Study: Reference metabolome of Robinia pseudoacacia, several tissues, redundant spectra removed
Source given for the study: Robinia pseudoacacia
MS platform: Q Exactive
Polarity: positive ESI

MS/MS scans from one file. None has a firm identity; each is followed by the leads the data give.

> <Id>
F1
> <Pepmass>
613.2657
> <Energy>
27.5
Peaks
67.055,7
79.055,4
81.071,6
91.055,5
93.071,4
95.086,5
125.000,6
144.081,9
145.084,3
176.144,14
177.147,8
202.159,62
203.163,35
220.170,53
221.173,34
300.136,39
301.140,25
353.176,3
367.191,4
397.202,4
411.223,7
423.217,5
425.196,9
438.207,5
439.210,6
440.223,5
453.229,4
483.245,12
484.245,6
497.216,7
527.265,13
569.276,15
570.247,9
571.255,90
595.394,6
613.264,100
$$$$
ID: Losses from the precursor: C2H2O to 571.255, CO2 to 569.276, C3H2O3 to 527.265. Low-mass fragments fit 144.081 C10H10N+, 95.086 C7H11+, 91.055 C7H7+, 81.071 C6H9+. Formula candidates: C34H37N4O7+, score 0.09.

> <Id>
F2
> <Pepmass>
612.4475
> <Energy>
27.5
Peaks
53.039,6 (C4H5+)
55.055,18 (C4H7+)
57.034,16 (C3H5O+)
67.055,60 (C5H7+)
69.071,12 (C5H9+)
79.055,43 (C6H7+)
81.034,77 (C5H5O+)
81.071,63 (C6H9+)
83.086,21 (C6H11+)
91.055,31 (C7H7+)
93.071,44 (C7H9+)
95.050,25 (C6H7O+)
95.086,39 (C7H11+)
105.070,29 (C8H9+)
107.086,24 (C8H11+)
109.102,21 (C8H13+)
111.081,7 (C7H11O+)
117.070,9 (C9H9+)
119.086,24 (C9H11+)
121.102,22 (C9H13+)
123.117,6 (C9H15+)
129.070,10 (C10H9+)
131.086,21 (C10H11+)
133.101,16 (C10H13+)
135.117,11 (C10H15+)
145.101,10 (C11H13+)
147.117,17 (C11H15+)
157.101,11 (C12H13+)
173.132,7 (C13H17+)
175.112,8 (C12H15O+)
193.123,19 (C12H17O2+)
261.222,20 (C18H29O+)
267.159,100 (C15H23O4+)
335.258,82 (C21H35O3+)
527.374,56 (C33H51O5+ loss of CH11NO3)
545.384,29 (C33H53O6+ loss of CH9NO2)
$$$$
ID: Ion C34H62NO8+, likely [M+NH4]+ of C34H58O8; structure open. (p = 0.81)

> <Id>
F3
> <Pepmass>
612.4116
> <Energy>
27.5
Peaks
55.055,22 (C4H7+)
57.034,9 (C3H5O+)
67.055,48 (C5H7+)
69.071,17 (C5H9+)
71.086,14 (C5H11+)
79.055,50 (C6H7+)
81.034,9 (C5H5O+)
81.071,51 (C6H9+)
83.050,9 (C5H7O+)
83.086,16 (C6H11+)
91.055,25 (C7H7+)
93.071,65 (C7H9+)
95.050,11 (C6H7O+)
95.086,47 (C7H11+)
99.081,13 (C6H11O+)
105.070,19 (C8H9+)
107.050,13 (C7H7O+)
107.086,37 (C8H11+)
109.102,9 (C8H13+)
117.070,19 (C9H9+)
119.086,19 (C9H11+)
121.101,19 (C9H13+)
133.101,14 (C10H13+)
135.117,51 (C10H15+)
145.101,36 (C11H13+)
147.044,14 (C9H7O2+)
151.112,15 (C10H15O+)
163.112,63 (C11H15O+)
227.128,100 (C12H19O4+)
259.133,11 (C16H19O3+)
269.175,13 (C15H25O4+)
277.216,13 (C18H29O2+)
283.154,56 (C15H23O5+)
351.253,35 (C21H35O4+)
477.285,72
559.364,31 (C33H51O7+ loss of 2 H2O + NH3)
$$$$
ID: Ion C33H58NO9+, likely [M+NH4]+ of C33H54O9; structure open. (p = 0.76)

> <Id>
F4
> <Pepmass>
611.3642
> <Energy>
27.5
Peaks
55.055,8 (C4H7+)
67.055,17 (C5H7+)
69.034,14 (C4H5O+)
69.071,26 (C5H9+)
79.055,11 (C6H7+)
81.034,8 (C5H5O+)
81.071,100 (C6H9+)
83.086,6 (C6H11+)
85.029,26 (C4H5O2+)
85.065,16 (C5H9O+)
87.008,11 (C3H3O3+)
93.070,19 (C7H9+)
95.086,47 (C7H11+)
97.029,12 (C5H5O2+)
97.065,6 (C6H9O+)
99.081,39 (C6H11O+)
105.019,9 (C3H5O4+)
105.070,8 (C8H9+)
107.086,13 (C8H11+)
109.029,9 (C6H5O2+)
109.102,39 (C8H13+)
111.117,9 (C8H15+)
121.101,10 (C9H13+)
123.117,22 (C9H15+)
127.039,22 (C6H7O3+)
127.112,12 (C8H15O+)
135.117,11 (C10H15+)
137.133,22 (C10H17+)
145.049,8 (C6H9O4+)
149.133,18 (C11H17+)
155.143,11 (C10H19O+)
205.195,11 (C15H25+)
223.206,30 (C15H27O+)
241.216,20 (C15H29O2+)
291.268,12 (C20H35O+)
309.279,11 (C20H37O2+)
$$$$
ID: Tentative composition C29H55O13+. (p = 0.64)

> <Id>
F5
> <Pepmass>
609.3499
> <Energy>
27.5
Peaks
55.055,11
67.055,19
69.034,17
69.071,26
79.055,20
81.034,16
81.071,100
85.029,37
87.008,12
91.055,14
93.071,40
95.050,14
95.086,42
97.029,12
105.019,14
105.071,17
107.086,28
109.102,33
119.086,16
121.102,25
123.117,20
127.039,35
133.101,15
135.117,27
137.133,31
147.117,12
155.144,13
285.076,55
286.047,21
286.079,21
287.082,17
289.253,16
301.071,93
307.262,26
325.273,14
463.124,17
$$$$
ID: Low-mass fragments fit 155.144 C10H19O+, 147.117 C11H15+, 137.133 C10H17+, 135.117 C10H15+, 133.101 C10H13+, 127.039 C6H7O3+, 123.117 C9H15+, 121.102 C9H13+, 119.086 C9H11+, 109.102 C8H13+, 107.086 C8H11+, 105.071 C8H9+, 105.019 C3H5O4+, 97.029 C5H5O2+, 95.086 C7H11+, 95.050 C6H7O+, 93.071 C7H9+, 91.055 C7H7+, 87.008 C3H3O3+, 79.055 C6H7+.

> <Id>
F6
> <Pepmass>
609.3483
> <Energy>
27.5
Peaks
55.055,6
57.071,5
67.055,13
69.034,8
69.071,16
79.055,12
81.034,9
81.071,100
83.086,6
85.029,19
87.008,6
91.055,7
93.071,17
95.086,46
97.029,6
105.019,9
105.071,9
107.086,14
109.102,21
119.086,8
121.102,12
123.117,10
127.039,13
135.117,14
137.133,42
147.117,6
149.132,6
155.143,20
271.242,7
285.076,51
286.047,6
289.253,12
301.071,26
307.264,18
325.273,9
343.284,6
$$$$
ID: Low-mass fragments fit 155.143 C10H19O+, 149.132 C11H17+, 147.117 C11H15+, 137.133 C10H17+, 135.117 C10H15+, 127.039 C6H7O3+, 123.117 C9H15+, 121.102 C9H13+, 119.086 C9H11+, 109.102 C8H13+, 107.086 C8H11+, 105.071 C8H9+, 105.019 C3H5O4+, 97.029 C5H5O2+, 95.086 C7H11+, 93.071 C7H9+, 91.055 C7H7+, 87.008 C3H3O3+, 85.029 C4H5O2+, 83.086 C6H11+, 81.034 C5H5O+.

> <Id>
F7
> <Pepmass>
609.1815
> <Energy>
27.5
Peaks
53.039,1
69.034,1
71.050,1
81.034,3
85.029,7 (C4H5O2+)
89.039,5 (C7H5+)
97.029,12 (C5H5O2+)
99.045,6 (C5H7O2+)
103.039,8 (C4H7O3+)
109.029,3
117.034,16 (C8H5O+)
127.039,68 (C6H7O3+)
134.036,1
145.029,44 (C9H5O2+)
149.060,6 (C9H9O2+)
163.039,1
177.055,100 (C10H9O3+)
186.055,1
195.065,5 (C10H11O4+)
270.052,1
271.058,3
285.075,6
286.047,2
299.055,14 (C16H11O6+)
300.063,2
301.070,4 (C16H13O6+)
315.086,44 (C17H15O6+)
321.096,3
339.107,2
381.118,1
463.120,1
483.151,8 (C22H27O12+ loss of C6H6O3)
$$$$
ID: Ion C28H33O15+, likely [M+H]+ of C28H32O15; structure open. (p = 0.73)

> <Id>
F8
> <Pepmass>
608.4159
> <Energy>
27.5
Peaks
55.055,26 (C4H7+)
67.055,70 (C5H7+)
69.071,31 (C5H9+)
79.055,86 (C6H7+)
81.071,80 (C6H9+)
91.055,92 (C7H7+)
93.070,88 (C7H9+)
95.050,22 (C6H7O+)
95.086,46 (C7H11+)
105.070,82 (C8H9+)
107.086,36 (C8H11+)
117.070,22 (C9H9+)
119.086,56 (C9H11+)
129.070,24 (C10H9+)
131.086,27 (C10H11+)
133.101,40 (C10H13+)
145.101,26 (C11H13+)
147.117,54 (C11H15+)
159.117,19 (C12H15+)
161.133,23 (C12H17+)
171.117,33 (C13H15+)
207.138,21 (C13H19O2+)
259.206,19 (C18H27O+)
275.200,19
281.175,39 (C16H25O4+)
293.211,39 (C18H29O3+)
333.242,16 (C21H33O3+)
432.185,19
446.204,18
448.221,17
475.306,20 (C28H43O6+ loss of C6H15NO2)
476.215,18
520.242,24
539.372,18
548.233,100
573.380,19 (C34H53O7+ loss of H2O + NH3)
$$$$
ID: Ion C34H58NO8+, likely [M+NH4]+ of C34H54O8; structure open. (p = 0.91)

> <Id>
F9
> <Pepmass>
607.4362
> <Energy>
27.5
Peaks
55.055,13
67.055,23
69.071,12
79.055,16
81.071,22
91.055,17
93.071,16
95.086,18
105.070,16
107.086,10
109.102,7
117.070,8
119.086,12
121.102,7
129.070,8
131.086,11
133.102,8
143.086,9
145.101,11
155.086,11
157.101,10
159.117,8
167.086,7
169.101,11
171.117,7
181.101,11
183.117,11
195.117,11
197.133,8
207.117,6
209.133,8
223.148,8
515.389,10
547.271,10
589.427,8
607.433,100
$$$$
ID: Losses from the precursor: H2O to 589.427. Low-mass fragments fit 171.117 C13H15+, 169.101 C13H13+, 159.117 C12H15+, 157.101 C12H13+, 155.086 C12H11+, 145.101 C11H13+, 143.086 C11H11+, 133.102 C10H13+, 131.086 C10H11+, 129.070 C10H9+, 121.102 C9H13+, 119.086 C9H11+, 117.070 C9H9+, 109.102 C8H13+, 107.086 C8H11+, 105.070 C8H9+, 95.086 C7H11+, 93.071 C7H9+, 91.055 C7H7+. Often a marker: 91.055 (benzyl or tropylium); isomers are possible.

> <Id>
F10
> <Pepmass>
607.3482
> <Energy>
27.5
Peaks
53.039,8 (C4H5+)
55.055,17 (C4H7+)
67.055,56 (C5H7+)
69.034,14 (C4H5O+)
69.071,21 (C5H9+)
79.055,38 (C6H7+)
81.034,61 (C5H5O+)
81.071,75 (C6H9+)
83.050,13 (C5H7O+)
83.086,11 (C6H11+)
91.055,33 (C7H7+)
93.070,50 (C7H9+)
95.050,11 (C6H7O+)
95.086,24 (C7H11+)
97.029,9 (C5H5O2+)
97.065,10 (C6H9O+)
105.070,18 (C8H9+)
107.086,25 (C8H11+)
109.029,9 (C6H5O2+)
111.045,9 (C6H7O2+)
117.070,12 (C9H9+)
119.086,13 (C9H11+)
121.102,16 (C9H13+)
127.039,7 (C6H7O3+)
131.086,13 (C10H11+)
133.101,12 (C10H13+)
135.117,9 (C10H15+)
147.117,11 (C11H15+)
149.133,19 (C11H17+)
159.117,12 (C12H15+)
195.138,16 (C12H19O2+)
269.175,12 (C15H25O4+)
339.180,12 (C18H27O6+)
395.207,10 (C21H31O7+)
463.305,12 (C27H43O6+ loss of C6H8O4)
607.350,100 (precursor)
$$$$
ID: Tentative composition C33H51O10+. (p = 0.78)

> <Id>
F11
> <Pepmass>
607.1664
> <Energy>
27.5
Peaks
85.029,1
153.018,1
242.057,9
270.052,9
285.076,100 (C16H13O5+)
607.165,1 (precursor)
$$$$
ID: [M+H]+ of C28H30O15; a weak lead is COc1ccc(-c2cc(=O)c3c(O)cc(OC4OC(C(=O)O)C(O)C(O)C4OC4OC(C)C(O)C(O)C4O)cc3o2)cc1 or something close to it. (p = 0.51).
Possible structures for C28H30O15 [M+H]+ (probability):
  COc1ccc(-c2cc(=O)c3c(O)cc(OC4OC(C(=O)O)C(O)C(O)C4OC4OC(C)C(O)C(O)C4O)cc3o2)cc1, p=28%
  COc1ccc(-c2cc(=O)c3c(O)cc(OC4(C5OC(C)C(O)C(O)C5O)OC(C(=O)O)C(O)C(O)C4O)cc3o2)cc1, p=8%
  none of these, p=64%

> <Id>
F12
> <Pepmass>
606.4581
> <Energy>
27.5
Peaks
55.055,19 (C4H7+)
57.034,19 (C3H5O+)
57.071,56 (C4H9+)
67.055,45 (C5H7+)
69.071,28 (C5H9+)
71.086,40 (C5H11+)
79.055,39 (C6H7+)
81.071,50 (C6H9+)
83.050,13 (C5H7O+)
83.086,18 (C6H11+)
85.102,21 (C6H13+)
91.055,20 (C7H7+)
93.070,34 (C7H9+)
95.050,11 (C6H7O+)
95.086,48 (C7H11+)
105.070,12 (C8H9+)
107.050,12 (C7H7O+)
107.086,25 (C8H11+)
109.102,26 (C8H13+)
111.044,20 (C6H7O2+)
119.086,11 (C9H11+)
121.102,34 (C9H13+)
131.086,15 (C10H11+)
135.117,12 (C10H15+)
145.101,17 (C11H13+)
149.096,13 (C10H13O+)
209.117,51 (C12H17O3+)
227.128,21 (C12H19O4+)
241.144,11 (C13H21O4+)
275.200,10
283.154,45 (C15H23O5+)
301.164,50 (C15H25O6+)
313.274,100 (C19H37O3+)
521.384,32 (C31H53O6+ loss of CH11NO3)
539.394,39 (C31H55O7+ loss of CH9NO2)
547.273,27
$$$$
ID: Tentative composition C32H64NO9+. (p = 0.58)

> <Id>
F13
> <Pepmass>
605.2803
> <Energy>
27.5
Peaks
55.055,10 (C4H7+)
57.034,13 (C3H5O+)
61.029,29 (C2H5O2+)
67.055,27 (C5H7+)
69.034,24 (C4H5O+)
69.071,11 (C5H9+)
73.029,10 (C3H5O2+)
79.055,40 (C6H7+)
81.034,23 (C5H5O+)
81.071,26 (C6H9+)
83.050,9 (C5H7O+)
85.029,36 (C4H5O2+)
91.040,12 (C3H7O3+)
91.055,35 (C7H7+)
93.070,44 (C7H9+)
95.050,15 (C6H7O+)
95.086,19 (C7H11+)
97.029,26 (C5H5O2+)
105.070,29 (C8H9+)
107.086,14 (C8H11+)
117.070,10 (C9H9+)
119.086,17 (C9H11+)
127.039,16 (C6H7O3+)
129.070,14 (C10H9+)
131.086,10 (C10H11+)
133.101,9 (C10H13+)
143.086,9 (C11H11+)
145.101,9 (C11H13+)
147.117,23 (C11H15+)
171.117,21 (C13H15+)
189.127,9 (C13H17O+)
207.138,31 (C13H19O2+)
281.175,100 (C16H25O4+)
361.201,13 (C21H29O5+)
425.218,15 (C22H33O8+ loss of C6H12O6)
443.229,9 (C22H35O9+ loss of C6H10O5)
$$$$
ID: Ion C28H45O14+, likely [M+H]+ of C28H44O14; structure open. (p = 0.76)

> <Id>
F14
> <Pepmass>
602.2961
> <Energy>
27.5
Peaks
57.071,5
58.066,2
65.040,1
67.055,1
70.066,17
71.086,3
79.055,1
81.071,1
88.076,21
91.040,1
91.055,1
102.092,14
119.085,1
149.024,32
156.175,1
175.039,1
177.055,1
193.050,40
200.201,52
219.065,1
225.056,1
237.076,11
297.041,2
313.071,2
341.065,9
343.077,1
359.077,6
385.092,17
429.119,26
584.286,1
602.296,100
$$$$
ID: Formula candidates: C32H44NO10+, score 0.87. If C32H44NO10+: fragment formulas: 429.119 C22H21O9+, 385.092 C20H17O8+, 359.077 C18H15O8+, 341.065 C18H13O7+, 313.071 C17H13O6+, 237.076 C12H13O5+, 200.201 C12H26NO+, 193.050 C10H9O4+, 149.024 C8H5O3+, 102.092 C5H12NO+, 88.076 C4H10NO+, 71.086 C5H11+, 70.066 C4H8N+, 57.071 C4H9+.

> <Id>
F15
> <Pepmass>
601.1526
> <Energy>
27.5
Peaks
81.034,1 (C5H5O+)
91.055,1 (C7H7+)
119.050,1 (C8H7O+)
125.021,1 (C4H6NaO3+)
127.039,1 (C6H7O3+)
147.044,8 (C9H7O2+)
149.021,2 (C6H6NaO3+)
169.027,1 (C9H6NaO2+)
185.042,4 (C6H10NaO5+)
311.074,1 (C12H16NaO8+)
331.078,1
413.120,2 (C20H22NaO8+ loss of C7H8O6)
415.100,1 (C19H20NaO9+ loss of C8H10O5)
457.109,1
475.122,8 (C21H24NaO11+ loss of C6H6O3)
475.188,1
539.153,2 (C26H28NaO11+ loss of CH2O3)
541.132,2 (C25H26NaO12+ loss of C2H4O2)
601.153,100 (precursor)
$$$$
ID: [M+Na]+ of C27H30O14; a weak lead is Cc1occc(=O)c1OC1OC(COC(=O)CC(C)(O)CC(=O)O)C(OC(=O)C=Cc2ccc(O)cc2)C(O)C1O or something close to it. Class: Saccharolipids. (p = 0.52).
Possible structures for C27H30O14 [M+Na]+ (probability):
  Cc1occc(=O)c1OC1OC(COC(=O)CC(C)(O)CC(=O)O)C(OC(=O)C=Cc2ccc(O)cc2)C(O)C1O, p=23%
  Cc1occc(=O)c1OC1OC(COC(=O)CC(C)(O)CC(=O)O)C(O)C(OC(=O)C=Cc2ccc(O)cc2)C1O, p=21%
  Cc1occc(=O)c1OC1OC(COC(=O)CC(C)(O)CC(=O)O)C(O)C(O)C1OC(=O)C=Cc1ccc(O)cc1, p=17%
  none of these, p=39%

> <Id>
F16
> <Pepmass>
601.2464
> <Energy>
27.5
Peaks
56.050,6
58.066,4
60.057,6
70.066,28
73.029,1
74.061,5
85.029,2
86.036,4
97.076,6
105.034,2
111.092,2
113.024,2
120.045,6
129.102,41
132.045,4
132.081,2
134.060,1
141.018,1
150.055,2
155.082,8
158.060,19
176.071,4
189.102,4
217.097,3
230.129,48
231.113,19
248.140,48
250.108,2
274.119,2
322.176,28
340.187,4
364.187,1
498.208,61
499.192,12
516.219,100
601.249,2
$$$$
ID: Low-mass fragments fit 155.082 C7H11N2O2+, 129.102 C6H13N2O+, 97.076 C5H9N2+. Formula candidates: C24H37N6O12+, score 0.12.
